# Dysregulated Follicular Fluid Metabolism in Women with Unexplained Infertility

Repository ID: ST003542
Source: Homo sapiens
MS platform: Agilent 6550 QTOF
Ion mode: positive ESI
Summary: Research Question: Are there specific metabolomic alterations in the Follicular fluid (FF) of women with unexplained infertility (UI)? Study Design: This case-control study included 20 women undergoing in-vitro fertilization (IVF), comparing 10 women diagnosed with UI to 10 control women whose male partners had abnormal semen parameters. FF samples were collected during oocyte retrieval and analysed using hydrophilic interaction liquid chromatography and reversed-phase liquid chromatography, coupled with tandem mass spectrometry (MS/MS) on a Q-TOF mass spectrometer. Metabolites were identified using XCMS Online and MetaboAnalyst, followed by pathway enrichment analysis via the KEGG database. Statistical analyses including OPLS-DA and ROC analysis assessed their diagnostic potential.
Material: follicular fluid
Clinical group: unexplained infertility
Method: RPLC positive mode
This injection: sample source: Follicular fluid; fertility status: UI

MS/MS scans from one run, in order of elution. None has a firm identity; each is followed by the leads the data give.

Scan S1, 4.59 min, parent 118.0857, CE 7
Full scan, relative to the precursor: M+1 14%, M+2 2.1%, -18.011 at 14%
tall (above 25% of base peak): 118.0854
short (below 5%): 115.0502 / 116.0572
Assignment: Best ion formula, uncertain: C5H12NO2+. This scan alone may not settle the call.

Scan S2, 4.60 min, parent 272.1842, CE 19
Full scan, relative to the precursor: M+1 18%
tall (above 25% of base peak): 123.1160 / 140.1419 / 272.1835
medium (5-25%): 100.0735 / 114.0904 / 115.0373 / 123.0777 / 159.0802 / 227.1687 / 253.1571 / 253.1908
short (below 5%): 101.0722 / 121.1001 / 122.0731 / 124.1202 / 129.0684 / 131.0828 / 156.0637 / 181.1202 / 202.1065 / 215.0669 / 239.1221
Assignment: Best ion formula, uncertain: C14H26NO4+.
Peak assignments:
272.1835: C14H26NO4+ precursor
159.0802: C11H11O+
140.1419: C9H18N+
129.0684: C10H9+
123.1160: C9H15+
115.0373: C5H7O3+
114.0904: C6H12NO+

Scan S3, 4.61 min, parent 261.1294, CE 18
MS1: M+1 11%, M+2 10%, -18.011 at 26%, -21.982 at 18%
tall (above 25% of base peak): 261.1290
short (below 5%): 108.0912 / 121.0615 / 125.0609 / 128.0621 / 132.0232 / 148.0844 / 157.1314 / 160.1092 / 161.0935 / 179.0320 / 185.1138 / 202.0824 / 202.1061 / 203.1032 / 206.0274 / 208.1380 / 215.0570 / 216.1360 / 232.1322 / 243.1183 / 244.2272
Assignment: Neutral losses: H2O to 243.1183. Formula: undetermined. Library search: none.

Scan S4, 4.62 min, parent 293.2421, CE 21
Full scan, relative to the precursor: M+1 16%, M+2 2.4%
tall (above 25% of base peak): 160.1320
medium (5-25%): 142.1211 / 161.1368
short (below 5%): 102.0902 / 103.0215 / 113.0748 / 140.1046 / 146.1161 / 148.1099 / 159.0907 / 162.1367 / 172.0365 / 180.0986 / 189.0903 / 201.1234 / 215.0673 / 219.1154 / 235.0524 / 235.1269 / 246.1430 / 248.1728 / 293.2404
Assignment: [M+H]+ of C14H32N2O4; best candidate, uncertain: Edetol, CC(O)CN(CCN(CC(C)O)CC(C)O)CC(C)O. The call may need more than this one scan.
Chance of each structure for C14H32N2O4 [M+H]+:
Edetol, CC(O)CN(CCN(CC(C)O)CC(C)O)CC(C)O (0.62)
none of these (0.38)
Peak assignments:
293.2404: C14H33N2O4+ precursor
160.1320: C8H18NO2+
142.1211: C8H16NO+

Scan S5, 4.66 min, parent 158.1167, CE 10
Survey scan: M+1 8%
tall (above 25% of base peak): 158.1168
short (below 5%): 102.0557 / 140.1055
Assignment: Composition C8H16NO2+; not identified further. This scan alone may not settle the call.

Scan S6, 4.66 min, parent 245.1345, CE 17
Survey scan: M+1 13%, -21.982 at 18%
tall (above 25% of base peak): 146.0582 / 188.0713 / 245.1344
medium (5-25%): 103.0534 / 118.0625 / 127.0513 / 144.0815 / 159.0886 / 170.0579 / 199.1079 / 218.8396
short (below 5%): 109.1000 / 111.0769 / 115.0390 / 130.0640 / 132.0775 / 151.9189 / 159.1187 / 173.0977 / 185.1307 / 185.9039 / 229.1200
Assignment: By mass alone: 103.0534 C8H7+. Formula: undetermined. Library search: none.

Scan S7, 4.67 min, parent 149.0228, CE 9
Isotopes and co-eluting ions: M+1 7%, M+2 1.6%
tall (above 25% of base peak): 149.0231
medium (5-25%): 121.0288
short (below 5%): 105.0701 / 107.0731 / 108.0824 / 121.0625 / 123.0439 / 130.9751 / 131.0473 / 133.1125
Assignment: Composition C8H5O3+; not identified further. This scan alone may not settle the call.

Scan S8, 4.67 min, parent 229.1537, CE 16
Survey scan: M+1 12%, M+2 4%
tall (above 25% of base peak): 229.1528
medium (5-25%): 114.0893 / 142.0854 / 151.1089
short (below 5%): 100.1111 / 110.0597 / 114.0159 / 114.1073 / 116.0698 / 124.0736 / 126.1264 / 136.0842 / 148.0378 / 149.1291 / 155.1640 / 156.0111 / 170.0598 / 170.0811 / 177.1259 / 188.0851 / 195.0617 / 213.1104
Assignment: Best ion formula, uncertain: C11H21N2O3+.

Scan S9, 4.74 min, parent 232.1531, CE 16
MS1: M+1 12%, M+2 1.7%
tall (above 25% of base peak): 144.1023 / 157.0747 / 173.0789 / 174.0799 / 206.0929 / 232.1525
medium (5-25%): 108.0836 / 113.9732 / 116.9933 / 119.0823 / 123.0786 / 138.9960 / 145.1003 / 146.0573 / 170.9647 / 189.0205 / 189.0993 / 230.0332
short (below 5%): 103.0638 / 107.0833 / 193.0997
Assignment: Composition C11H22NO4+; not identified further. This scan alone may not settle the call.

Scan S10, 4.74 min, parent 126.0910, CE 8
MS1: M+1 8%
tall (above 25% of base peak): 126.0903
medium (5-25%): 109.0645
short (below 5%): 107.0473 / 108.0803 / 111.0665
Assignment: C7H12NO+; most likely C7H11NO as [M+H]+. No structure assigned.
Chance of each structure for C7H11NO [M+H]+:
3,5,5-trimethyl-1H-pyrrol-2-one, CC1=CC(C)(C)N=C1O (0.14)
none of these (0.86)
Peak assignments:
126.0903: C7H12NO+ precursor
109.0645: C7H9O+ (loss of NH3)
108.0803: C7H10N+ (loss of H2O)

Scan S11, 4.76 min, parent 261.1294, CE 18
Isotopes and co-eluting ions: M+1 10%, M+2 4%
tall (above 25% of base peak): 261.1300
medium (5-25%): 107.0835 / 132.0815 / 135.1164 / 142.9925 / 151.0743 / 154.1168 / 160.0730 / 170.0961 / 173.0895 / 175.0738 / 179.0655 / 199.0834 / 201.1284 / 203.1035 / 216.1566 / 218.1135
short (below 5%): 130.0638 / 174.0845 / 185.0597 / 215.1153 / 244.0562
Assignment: By mass alone: 135.1164 C10H15+. Formula: undetermined. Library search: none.

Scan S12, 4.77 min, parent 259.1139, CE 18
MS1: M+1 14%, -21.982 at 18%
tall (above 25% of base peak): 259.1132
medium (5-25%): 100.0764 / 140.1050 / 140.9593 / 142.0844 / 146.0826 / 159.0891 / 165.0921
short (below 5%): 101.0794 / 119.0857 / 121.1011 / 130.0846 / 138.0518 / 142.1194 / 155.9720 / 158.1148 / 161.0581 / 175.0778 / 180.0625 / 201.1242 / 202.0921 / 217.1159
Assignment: By mass alone: 121.1011 C9H13+. Formula: undetermined. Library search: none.

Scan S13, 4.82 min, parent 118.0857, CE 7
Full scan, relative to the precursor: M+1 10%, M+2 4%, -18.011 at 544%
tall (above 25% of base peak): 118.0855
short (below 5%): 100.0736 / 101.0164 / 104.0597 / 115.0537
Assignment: Composition C5H12NO2+; not identified further. This scan alone may not settle the call.

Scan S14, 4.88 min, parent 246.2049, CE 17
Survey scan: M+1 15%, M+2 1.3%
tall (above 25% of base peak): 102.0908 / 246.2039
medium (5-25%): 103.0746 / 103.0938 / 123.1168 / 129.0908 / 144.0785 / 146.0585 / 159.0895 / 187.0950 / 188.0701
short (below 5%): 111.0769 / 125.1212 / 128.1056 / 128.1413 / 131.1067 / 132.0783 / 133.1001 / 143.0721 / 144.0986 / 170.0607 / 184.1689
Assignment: [M+H]+ of C13H27NO3; best candidate, uncertain: CC1(C)CC(OCCO)CC(C)(C)N1CCO.
Chance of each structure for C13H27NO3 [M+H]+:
CC1(C)CC(OCCO)CC(C)(C)N1CCO (0.51)
none of these (0.49)
Peak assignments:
246.2039: C13H28NO3+ precursor
129.0908: C7H13O2+
128.1056: C7H14NO+
123.1168: C9H15+
103.0746: C5H11O2+
102.0908: C5H12NO+

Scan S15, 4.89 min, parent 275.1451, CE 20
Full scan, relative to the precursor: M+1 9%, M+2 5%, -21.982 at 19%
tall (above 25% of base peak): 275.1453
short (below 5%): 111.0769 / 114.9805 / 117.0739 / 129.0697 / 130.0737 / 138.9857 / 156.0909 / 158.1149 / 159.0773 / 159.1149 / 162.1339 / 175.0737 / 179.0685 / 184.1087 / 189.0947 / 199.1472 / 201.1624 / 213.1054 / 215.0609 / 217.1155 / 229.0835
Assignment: By mass alone: 129.0697 C10H9+. Formula: undetermined. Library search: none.

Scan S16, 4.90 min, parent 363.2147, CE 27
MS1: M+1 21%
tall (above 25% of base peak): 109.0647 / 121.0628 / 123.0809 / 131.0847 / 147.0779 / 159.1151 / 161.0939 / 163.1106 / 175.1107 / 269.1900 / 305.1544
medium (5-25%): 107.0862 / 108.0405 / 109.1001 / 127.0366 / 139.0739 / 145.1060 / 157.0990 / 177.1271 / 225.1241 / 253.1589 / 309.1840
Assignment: Composition C21H31O5+; not identified further. This scan alone may not settle the call.

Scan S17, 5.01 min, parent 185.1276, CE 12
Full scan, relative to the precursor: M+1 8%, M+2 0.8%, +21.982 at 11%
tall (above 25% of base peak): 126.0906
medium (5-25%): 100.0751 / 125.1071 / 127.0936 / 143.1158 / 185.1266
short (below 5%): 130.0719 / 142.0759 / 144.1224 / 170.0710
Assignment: [M+H]+ of C9H16N2O2; best candidate, uncertain: N-[3-(2-oxopyrrolidin-1-yl)propyl]acetamide, CC(=O)NCCCN1CCCC1=O. Likely class: Pyrrolidines.
Chance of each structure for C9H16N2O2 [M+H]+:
N-[3-(2-oxopyrrolidin-1-yl)propyl]acetamide, CC(=O)NCCCN1CCCC1=O (0.70)
none of these (0.30)
Peak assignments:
185.1266: C9H17N2O2+ precursor
126.0906: C7H12NO+ (loss of C2H5NO)
125.1071: C7H13N2+ (loss of C2H4O2)
100.0751: C5H10NO+ (loss of C4H7NO)

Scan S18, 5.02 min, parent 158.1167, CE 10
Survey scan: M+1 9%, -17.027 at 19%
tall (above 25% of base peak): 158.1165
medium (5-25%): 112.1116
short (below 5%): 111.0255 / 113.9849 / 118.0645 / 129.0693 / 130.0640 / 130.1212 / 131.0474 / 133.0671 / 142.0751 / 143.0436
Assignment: Composition C8H16NO2+; not identified further.

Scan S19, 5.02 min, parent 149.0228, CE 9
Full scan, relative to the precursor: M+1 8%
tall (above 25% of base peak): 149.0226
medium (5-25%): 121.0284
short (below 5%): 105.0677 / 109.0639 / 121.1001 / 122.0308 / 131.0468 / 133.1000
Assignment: Best ion formula, uncertain: C8H5O3+.
Peak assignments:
149.0226: C8H5O3+ precursor
121.0284: C7H5O2+ (loss of CO)

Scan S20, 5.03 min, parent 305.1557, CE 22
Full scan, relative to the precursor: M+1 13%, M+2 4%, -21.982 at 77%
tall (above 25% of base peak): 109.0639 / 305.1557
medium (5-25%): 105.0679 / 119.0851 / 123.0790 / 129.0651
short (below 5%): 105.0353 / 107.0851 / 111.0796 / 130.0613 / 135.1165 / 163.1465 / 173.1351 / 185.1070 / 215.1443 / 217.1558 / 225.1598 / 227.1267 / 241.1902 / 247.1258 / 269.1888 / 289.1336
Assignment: [M+Na]+ of C12H26O7; best candidate, uncertain: Hexaethylene glycol, OCCOCCOCCOCCOCCOCCO. This ion alone may not settle the call.
Peak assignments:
305.1557: C12H26NaO7+ precursor
227.1267: C12H19O4+ (loss of H7NaO3)
163.1465: C12H19+
135.1165: C10H15+
123.0790: C8H11O+
119.0851: C9H11+
111.0796: C7H11O+
109.0639: C7H9O+
107.0851: C8H11+

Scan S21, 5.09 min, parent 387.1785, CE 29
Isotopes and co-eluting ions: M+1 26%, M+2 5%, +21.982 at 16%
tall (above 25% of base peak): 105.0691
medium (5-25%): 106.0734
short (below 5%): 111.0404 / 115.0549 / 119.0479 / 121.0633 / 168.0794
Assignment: [M+H]+ of C22H26O6; best candidate, uncertain: Cc1ccc(C2OC3COC(c4ccc(C)cc4)OC3C(C(O)CO)O2)cc1.
Chance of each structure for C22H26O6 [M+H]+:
Cc1ccc(C2OC3COC(c4ccc(C)cc4)OC3C(C(O)CO)O2)cc1 (0.51)
Cc1ccc(C2OCC(C3OC(c4ccc(C)cc4)OC3C(O)CO)O2)cc1 (0.05)
Cc1ccc(C2OCC(C(O)C(O)C3COC(c4ccc(C)cc4)O3)O2)cc1 (0.04)
none of these (0.40)
Peak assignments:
105.0691: C8H9+

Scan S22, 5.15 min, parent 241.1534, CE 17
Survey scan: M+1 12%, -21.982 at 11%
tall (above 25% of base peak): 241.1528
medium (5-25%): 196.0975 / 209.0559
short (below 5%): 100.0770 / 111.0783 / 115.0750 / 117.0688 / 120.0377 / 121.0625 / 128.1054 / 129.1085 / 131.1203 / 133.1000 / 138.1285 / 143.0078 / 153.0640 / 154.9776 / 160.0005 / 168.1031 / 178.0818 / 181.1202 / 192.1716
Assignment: Best ion formula, uncertain: C12H21N2O3+. This scan alone may not settle the call.
